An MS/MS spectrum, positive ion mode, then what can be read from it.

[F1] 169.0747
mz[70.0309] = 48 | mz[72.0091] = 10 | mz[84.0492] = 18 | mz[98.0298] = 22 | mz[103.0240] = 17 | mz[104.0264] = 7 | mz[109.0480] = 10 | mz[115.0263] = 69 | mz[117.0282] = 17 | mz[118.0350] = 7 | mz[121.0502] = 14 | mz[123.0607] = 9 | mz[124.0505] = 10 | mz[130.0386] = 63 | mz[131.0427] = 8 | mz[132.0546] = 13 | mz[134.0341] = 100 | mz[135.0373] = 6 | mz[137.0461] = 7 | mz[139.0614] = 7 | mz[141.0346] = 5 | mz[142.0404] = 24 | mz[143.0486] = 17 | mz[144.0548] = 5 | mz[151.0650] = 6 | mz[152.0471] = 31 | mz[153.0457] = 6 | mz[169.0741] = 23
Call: Neutral losses: NH3 to 152.0471. Elutes at 37 s.

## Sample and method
Sample origin: Propionibacterium sp.
Instrument: impact HD
Medium: TSB
Setting: human skin isolate
Extract: SPE HLB, 100% MeOH elution
Material: culture extract of skin isolate
Dataset: Human Skin Microbiome Isolates
Repository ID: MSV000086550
